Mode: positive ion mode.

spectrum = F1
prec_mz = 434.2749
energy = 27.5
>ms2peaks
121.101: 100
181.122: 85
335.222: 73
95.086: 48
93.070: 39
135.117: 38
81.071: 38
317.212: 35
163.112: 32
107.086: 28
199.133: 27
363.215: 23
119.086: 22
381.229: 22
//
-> Best ion formula, uncertain: C21H40NO8+.
Fragment ions: 381.229 C21H33O6+; 335.222 C20H31O4+; 317.212 C20H29O3+; 199.133 C11H19O3+; 181.122 C11H17O2+; 163.112 C11H15O+; 135.117 C10H15+; 121.101 C9H13+; 119.086 C9H11+; 107.086 C8H11+; 95.086 C7H11+; 93.070 C7H9+; 81.071 C6H9+

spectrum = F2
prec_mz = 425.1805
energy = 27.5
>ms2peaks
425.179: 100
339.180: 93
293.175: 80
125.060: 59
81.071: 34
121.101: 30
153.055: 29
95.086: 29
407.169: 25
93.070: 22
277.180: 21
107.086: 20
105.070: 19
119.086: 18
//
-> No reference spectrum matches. No confident formula. Mass differences fit C3H2O3 to 339.180. Fragments with one fitting formula: 153.055 C8H9O3+, 125.060 C7H9O2+, 121.101 C9H13+, 119.086 C9H11+, 107.086 C8H11+, 105.070 C8H9+, 95.086 C7H11+, 93.070 C7H9+, 81.071 C6H9+.

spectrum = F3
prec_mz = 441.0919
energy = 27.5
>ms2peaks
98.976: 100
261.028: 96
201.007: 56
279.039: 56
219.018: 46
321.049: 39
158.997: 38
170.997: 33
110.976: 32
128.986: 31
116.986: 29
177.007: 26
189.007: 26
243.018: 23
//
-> Likely metal adduct ion.

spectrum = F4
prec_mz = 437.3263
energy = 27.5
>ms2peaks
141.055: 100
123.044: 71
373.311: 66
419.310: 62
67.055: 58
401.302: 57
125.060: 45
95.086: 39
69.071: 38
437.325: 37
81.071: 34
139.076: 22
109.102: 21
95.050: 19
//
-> Likely formula C26H44O5 ([M+H]+, ion C26H45O5+).
Fragment ions: 437.325 C26H45O5+ (precursor); 373.311 C25H41O2+; 141.055 C7H9O3+; 139.076 C8H11O2+; 125.060 C7H9O2+; 123.044 C7H7O2+; 109.102 C8H13+; 95.086 C7H11+; 95.050 C6H7O+; 81.071 C6H9+; 69.071 C5H9+; 67.055 C5H7+

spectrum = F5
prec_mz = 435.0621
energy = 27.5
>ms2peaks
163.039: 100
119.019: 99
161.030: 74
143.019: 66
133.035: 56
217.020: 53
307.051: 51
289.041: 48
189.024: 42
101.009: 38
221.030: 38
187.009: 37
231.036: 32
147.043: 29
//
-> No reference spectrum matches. No confident formula.

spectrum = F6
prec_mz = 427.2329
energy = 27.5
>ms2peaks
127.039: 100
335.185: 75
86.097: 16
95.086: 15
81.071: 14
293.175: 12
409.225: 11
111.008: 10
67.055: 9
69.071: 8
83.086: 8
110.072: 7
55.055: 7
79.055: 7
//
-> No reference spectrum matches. No confident formula. Fragments with one fitting formula: 127.039 C6H7O3+, 111.008 C5H3O3+, 110.072 C5H8N3+, 95.086 C7H11+, 86.097 C5H12N+, 81.071 C6H9+.

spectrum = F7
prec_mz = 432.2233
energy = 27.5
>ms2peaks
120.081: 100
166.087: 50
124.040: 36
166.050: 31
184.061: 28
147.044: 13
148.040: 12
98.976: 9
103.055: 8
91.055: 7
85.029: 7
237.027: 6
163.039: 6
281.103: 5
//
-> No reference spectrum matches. No confident formula. Fragments with one fitting formula: 124.040 C6H6NO2+, 120.081 C8H10N+, 103.055 C8H7+, 91.055 C7H7+, 85.029 C4H5O2+.

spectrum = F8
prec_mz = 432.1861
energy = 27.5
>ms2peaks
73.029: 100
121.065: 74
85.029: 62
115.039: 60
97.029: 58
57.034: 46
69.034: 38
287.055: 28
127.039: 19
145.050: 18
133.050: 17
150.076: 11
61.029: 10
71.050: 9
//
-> Tentatively Ptelatoside A, C=Cc1ccc(OC2OC(COC3OCC(O)C(O)C3O)C(O)C(O)C2O)cc1 or a related isomer (C19H26O10, [M+NH4]+).
Possible structures for C19H26O10 [M+NH4]+ (probability): Ptelatoside A, C=Cc1ccc(OC2OC(COC3OCC(O)C(O)C3O)C(O)C(O)C2O)cc1 0.33; other 0.67
Fragment ions: 150.076 C5H12NO4+; 145.050 C6H9O4+; 133.050 C5H9O4+; 127.039 C6H7O3+; 121.065 C8H9O+; 115.039 C5H7O3+; 97.029 C5H5O2+; 85.029 C4H5O2+; 73.029 C3H5O2+; 71.050 C4H7O+; 69.034 C4H5O+; 61.029 C2H5O2+; 57.034 C3H5O+

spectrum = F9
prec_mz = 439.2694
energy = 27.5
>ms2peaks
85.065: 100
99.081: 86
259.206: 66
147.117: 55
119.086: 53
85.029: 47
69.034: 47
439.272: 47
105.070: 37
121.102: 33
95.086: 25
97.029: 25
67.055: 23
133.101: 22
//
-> Best ion formula, uncertain: C24H39O7+.
Fragment ions: 439.272 C24H39O7+ (precursor); 259.206 C18H27O+; 147.117 C11H15+; 133.101 C10H13+; 121.102 C9H13+; 119.086 C9H11+; 105.070 C8H9+; 99.081 C6H11O+; 97.029 C5H5O2+; 95.086 C7H11+; 85.065 C5H9O+; 85.029 C4H5O2+; 69.034 C4H5O+; 67.055 C5H7+

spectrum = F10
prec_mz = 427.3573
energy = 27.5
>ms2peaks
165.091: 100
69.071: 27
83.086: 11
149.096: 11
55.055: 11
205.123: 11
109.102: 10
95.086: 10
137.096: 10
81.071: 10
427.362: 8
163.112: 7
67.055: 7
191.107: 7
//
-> Likely formula C29H46O2 ([M+H]+, ion C29H47O2+). Class: Prenol lipids.
Possible structures for C29H46O2 [M+H]+ (probability): CC(C)=CCCC(C)=CCCC(C)CCCC1(C)CCc2c(C)c(O)c(C)c(C)c2O1 0.49; other 0.51
Fragment ions: 427.362 C29H47O2+ (precursor); 205.123 C13H17O2+; 191.107 C12H15O2+; 165.091 C10H13O2+; 163.112 C11H15O+; 149.096 C10H13O+; 137.096 C9H13O+; 109.102 C8H13+; 95.086 C7H11+; 83.086 C6H11+; 81.071 C6H9+; 69.071 C5H9+; 67.055 C5H7+; 55.055 C4H7+

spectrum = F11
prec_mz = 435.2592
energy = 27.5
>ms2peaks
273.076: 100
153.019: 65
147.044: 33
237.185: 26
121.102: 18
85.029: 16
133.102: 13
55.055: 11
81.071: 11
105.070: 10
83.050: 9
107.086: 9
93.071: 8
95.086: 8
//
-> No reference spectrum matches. No confident formula. Fragments with one fitting formula: 133.102 C10H13+, 121.102 C9H13+, 107.086 C8H11+, 105.070 C8H9+, 95.086 C7H11+, 93.071 C7H9+, 83.050 C5H7O+.

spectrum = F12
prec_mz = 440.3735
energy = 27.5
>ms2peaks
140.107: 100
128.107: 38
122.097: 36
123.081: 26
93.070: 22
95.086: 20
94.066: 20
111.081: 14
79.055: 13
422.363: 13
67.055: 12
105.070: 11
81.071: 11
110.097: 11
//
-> Best ion formula, uncertain: C26H50NO4+.
Fragment ions: 422.363 C26H48NO3+; 140.107 C8H14NO+; 128.107 C7H14NO+; 123.081 C8H11O+; 122.097 C8H12N+; 111.081 C7H11O+; 110.097 C7H12N+; 105.070 C8H9+; 95.086 C7H11+; 94.066 C6H8N+; 93.070 C7H9+; 81.071 C6H9+; 79.055 C6H7+; 67.055 C5H7+

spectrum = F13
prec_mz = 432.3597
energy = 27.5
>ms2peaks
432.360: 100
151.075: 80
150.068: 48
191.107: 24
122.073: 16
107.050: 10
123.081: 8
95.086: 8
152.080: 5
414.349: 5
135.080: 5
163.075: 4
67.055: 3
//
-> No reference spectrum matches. Ranked ion formulas (unconfirmed): C24H51NO3P+ 0.13; C26H46N3O2+ 0.09. Fragments with one fitting formula: 123.081 C8H11O+, 107.050 C7H7O+, 95.086 C7H11+.

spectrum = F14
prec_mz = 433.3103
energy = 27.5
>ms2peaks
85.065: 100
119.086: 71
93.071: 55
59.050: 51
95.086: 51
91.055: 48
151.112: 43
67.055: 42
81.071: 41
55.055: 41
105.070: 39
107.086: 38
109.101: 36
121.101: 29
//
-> Best ion formula, uncertain: C30H41O2+. Class: Prenol lipids.
Possible structures for C30H42O3 [M+H-H2O]+ (probability): CC(C=CC=C(C)C=CC1=C(C)CC(O)CC1(C)C)=CC=CC=C(C)C=CC(=O)C(C)(C)O 0.06; CC(C=CC=C(C)C=CC12OC1(C)CC(O)CC2(C)C)=CC=CC=C(C)C=CC=C(C)CO (in silico) 0.05; other 0.89
Fragment ions: 151.112 C10H15O+; 121.101 C9H13+; 119.086 C9H11+; 109.101 C8H13+; 107.086 C8H11+; 105.070 C8H9+; 95.086 C7H11+; 93.071 C7H9+; 91.055 C7H7+; 85.065 C5H9O+; 81.071 C6H9+; 67.055 C5H7+; 59.050 C3H7O+; 55.055 C4H7+

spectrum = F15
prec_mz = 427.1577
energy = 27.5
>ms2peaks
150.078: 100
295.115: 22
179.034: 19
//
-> Tentatively CC(O)C(NC(=O)N(C)c1ncnc2c1ncn2C1OC(CO)C(O)C1O)C(=O)O (C16H22N6O8, [M+H]+). Class: Purine nucleosides.
Possible structures for C16H22N6O8 [M+H]+ (probability): CC(O)C(NC(=O)N(C)c1ncnc2c1ncn2C1OC(CO)C(O)C1O)C(=O)O 0.50; other 0.50
Fragment ions: 295.115 C11H15N6O4+; 179.034 C9H7O4+; 150.078 C6H8N5+

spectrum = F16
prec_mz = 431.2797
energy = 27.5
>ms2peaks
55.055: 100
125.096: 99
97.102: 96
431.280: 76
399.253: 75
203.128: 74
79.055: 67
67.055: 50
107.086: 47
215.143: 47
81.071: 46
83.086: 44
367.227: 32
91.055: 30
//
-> Best ion formula, uncertain: C26H39O5+.
Fragment ions: 431.280 C26H39O5+ (precursor); 399.253 C25H35O4+; 367.227 C24H31O3+; 215.143 C15H19O+; 203.128 C10H19O4+; 125.096 C8H13O+; 107.086 C8H11+; 97.102 C7H13+; 91.055 C7H7+; 83.086 C6H11+; 81.071 C6H9+; 79.055 C6H7+; 67.055 C5H7+; 55.055 C4H7+

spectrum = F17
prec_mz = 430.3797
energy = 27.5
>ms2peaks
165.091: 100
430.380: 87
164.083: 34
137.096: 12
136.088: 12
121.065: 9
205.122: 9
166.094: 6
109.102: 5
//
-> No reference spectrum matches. No confident formula. Fragments with one fitting formula: 137.096 C9H13O+, 121.065 C8H9O+.

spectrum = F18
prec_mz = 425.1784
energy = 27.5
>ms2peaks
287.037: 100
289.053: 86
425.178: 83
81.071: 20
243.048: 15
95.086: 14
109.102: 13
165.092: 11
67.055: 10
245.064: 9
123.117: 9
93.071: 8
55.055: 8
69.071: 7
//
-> Likely formula C19H30O9 ([M+Na]+, ion C19H30NaO9+).
Possible structures for C19H30O9 [M+Na]+ (probability): C=CC(C)(CCC=C(C)C)OC1OC(COC(=O)CC(=O)O)C(O)C(O)C1O 0.49; CC(C)=CCCC(C)=CCOC1OC(COC(=O)CC(=O)O)C(O)C(O)C1O 0.18; other 0.33
Fragment ions: 425.178 C19H30NaO9+ (precursor); 289.053 C9H14NaO9+; 287.037 C9H12NaO9+; 245.064 C8H14NaO7+; 243.048 C8H12NaO7+; 165.092 C10H13O2+; 123.117 C9H15+; 109.102 C8H13+; 95.086 C7H11+; 93.071 C7H9+; 81.071 C6H9+; 69.071 C5H9+; 67.055 C5H7+; 55.055 C4H7+

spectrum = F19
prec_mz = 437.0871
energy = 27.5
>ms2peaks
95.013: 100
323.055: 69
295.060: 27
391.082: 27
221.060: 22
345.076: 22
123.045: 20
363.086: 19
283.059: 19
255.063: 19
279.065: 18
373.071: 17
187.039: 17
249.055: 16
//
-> Best ion formula, uncertain: C23H17O9+.
Fragment ions: 391.082 C22H15O7+; 373.071 C22H13O6+; 345.076 C21H13O5+; 323.055 C18H11O6+; 279.065 C17H11O4+; 249.055 C16H9O3+; 221.060 C15H9O2+; 187.039 C11H7O3+; 123.045 C7H7O2+; 95.013 C5H3O2+

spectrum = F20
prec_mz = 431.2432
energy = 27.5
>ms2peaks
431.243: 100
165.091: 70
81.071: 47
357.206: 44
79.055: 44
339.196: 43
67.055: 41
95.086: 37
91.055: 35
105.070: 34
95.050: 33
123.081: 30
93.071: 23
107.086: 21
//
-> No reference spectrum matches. No confident formula. Fragments with one fitting formula: 123.081 C8H11O+, 107.086 C8H11+, 105.070 C8H9+, 95.086 C7H11+, 95.050 C6H7O+, 93.071 C7H9+, 91.055 C7H7+.

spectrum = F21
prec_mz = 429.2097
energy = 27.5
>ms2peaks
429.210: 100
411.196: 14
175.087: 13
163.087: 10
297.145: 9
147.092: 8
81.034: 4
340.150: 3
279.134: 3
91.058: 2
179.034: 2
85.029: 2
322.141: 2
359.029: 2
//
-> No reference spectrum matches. No confident formula. Fragments with one fitting formula: 147.092 C9H11N2+, 85.029 C4H5O2+.

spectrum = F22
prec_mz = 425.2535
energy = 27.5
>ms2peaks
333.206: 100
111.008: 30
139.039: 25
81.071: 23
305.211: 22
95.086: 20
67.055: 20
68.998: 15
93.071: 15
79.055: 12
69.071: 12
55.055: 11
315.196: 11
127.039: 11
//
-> Best ion formula, uncertain: C23H37O7+.
Possible structures for C23H36O7 [M+H]+ (probability): Uprolide G acetate, C=C1C(=O)OC2C1CC1OC(CCC1(C)O)C(C)(OC)CCCC(C)C2OC(C)=O 0.08; C=C1C(=O)OC2C1CC1OC(CCC1(C)OC)C(C)(O)CCCC(C)C2OC(C)=O 0.03; other 0.89
Fragment ions: 333.206 C20H29O4+; 315.196 C20H27O3+; 305.211 C19H29O3+; 139.039 C7H7O3+; 127.039 C6H7O3+; 111.008 C5H3O3+; 95.086 C7H11+; 93.071 C7H9+; 81.071 C6H9+; 79.055 C6H7+; 69.071 C5H9+; 68.998 C3HO2+; 67.055 C5H7+; 55.055 C4H7+

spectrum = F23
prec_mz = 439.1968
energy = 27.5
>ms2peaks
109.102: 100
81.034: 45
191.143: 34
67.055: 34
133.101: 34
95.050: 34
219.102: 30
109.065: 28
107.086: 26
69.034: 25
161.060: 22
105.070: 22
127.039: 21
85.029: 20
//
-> Best ion formula, uncertain: C22H31O9+.
Fragment ions: 219.102 C13H15O3+; 191.143 C13H19O+; 161.060 C10H9O2+; 133.101 C10H13+; 127.039 C6H7O3+; 109.102 C8H13+; 109.065 C7H9O+; 107.086 C8H11+; 105.070 C8H9+; 95.050 C6H7O+; 85.029 C4H5O2+; 81.034 C5H5O+; 69.034 C4H5O+; 67.055 C5H7+

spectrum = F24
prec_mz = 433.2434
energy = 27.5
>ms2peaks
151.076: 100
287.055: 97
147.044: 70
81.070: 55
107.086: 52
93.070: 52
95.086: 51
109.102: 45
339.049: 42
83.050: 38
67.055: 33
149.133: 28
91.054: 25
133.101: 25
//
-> Best ion formula, uncertain: C21H37O9+.
Fragment ions: 151.076 C9H11O2+; 149.133 C11H17+; 147.044 C9H7O2+; 133.101 C10H13+; 109.102 C8H13+; 107.086 C8H11+; 95.086 C7H11+; 93.070 C7H9+; 91.054 C7H7+; 83.050 C5H7O+; 81.070 C6H9+; 67.055 C5H7+

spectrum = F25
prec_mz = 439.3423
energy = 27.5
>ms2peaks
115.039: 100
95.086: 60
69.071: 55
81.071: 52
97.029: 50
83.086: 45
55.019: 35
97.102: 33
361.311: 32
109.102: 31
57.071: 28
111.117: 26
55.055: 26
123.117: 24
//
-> Best ion formula, uncertain: C26H47O5+.
Fragment ions: 361.311 C24H41O2+; 123.117 C9H15+; 115.039 C5H7O3+; 111.117 C8H15+; 109.102 C8H13+; 97.102 C7H13+; 97.029 C5H5O2+; 95.086 C7H11+; 83.086 C6H11+; 81.071 C6H9+; 69.071 C5H9+; 57.071 C4H9+; 55.055 C4H7+; 55.019 C3H3O+

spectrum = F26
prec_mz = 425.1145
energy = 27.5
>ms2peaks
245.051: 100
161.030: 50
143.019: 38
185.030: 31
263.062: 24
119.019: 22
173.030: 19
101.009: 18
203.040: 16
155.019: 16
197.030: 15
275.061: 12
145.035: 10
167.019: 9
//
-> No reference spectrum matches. No confident formula. Mass differences fit C6H10O5 to 263.062, C6H12O6 to 245.051, C12H20O10 to 101.009.

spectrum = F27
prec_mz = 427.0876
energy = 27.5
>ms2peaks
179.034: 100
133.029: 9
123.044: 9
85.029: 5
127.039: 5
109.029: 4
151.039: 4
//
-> Tentatively O=C(O)CC(=O)OCC1OC(Oc2cc3ccc(=O)oc3cc2O)C(O)C(O)C1O or a related isomer (C18H18O12, [M+H]+). Class: Coumarins and derivatives.
Possible structures for C18H18O12 [M+H]+ (probability): O=C(O)CC(=O)OCC1OC(Oc2cc3ccc(=O)oc3cc2O)C(O)C(O)C1O 0.16; O=C(O)CC(=O)OCC1OC(Oc2c(O)ccc3ccc(=O)oc23)C(O)C(O)C1O (in silico) 0.06; O=C(O)CC(=O)OCC1OC(Oc2ccc3ccc(=O)oc3c2O)C(O)C(O)C1O (in silico) 0.06; other 0.72
Fragment ions: 179.034 C9H7O4+; 151.039 C8H7O3+; 133.029 C8H5O2+; 127.039 C6H7O3+; 123.044 C7H7O2+; 109.029 C6H5O2+; 85.029 C4H5O2+

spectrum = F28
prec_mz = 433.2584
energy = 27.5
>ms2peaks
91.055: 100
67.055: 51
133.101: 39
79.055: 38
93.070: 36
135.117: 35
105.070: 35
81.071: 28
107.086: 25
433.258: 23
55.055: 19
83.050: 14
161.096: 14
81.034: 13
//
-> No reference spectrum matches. No confident formula. Fragments with one fitting formula: 135.117 C10H15+, 133.101 C10H13+, 107.086 C8H11+, 105.070 C8H9+, 93.070 C7H9+, 91.055 C7H7+, 83.050 C5H7O+, 81.034 C5H5O+.

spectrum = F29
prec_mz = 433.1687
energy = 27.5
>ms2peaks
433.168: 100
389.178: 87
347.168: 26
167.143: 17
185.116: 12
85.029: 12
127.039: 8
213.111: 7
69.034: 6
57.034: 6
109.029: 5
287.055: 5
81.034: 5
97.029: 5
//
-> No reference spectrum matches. No confident formula. Fragments with one fitting formula: 167.143 C11H19O+, 127.039 C6H7O3+, 109.029 C6H5O2+, 97.029 C5H5O2+, 85.029 C4H5O2+, 81.034 C5H5O+.

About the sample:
Study organism: Nephrolepis auriculata
Instrument: Q Exactive
Dataset: Reference metabolome of Nephrolepis auriculata, several tissues, redundant spectra removed
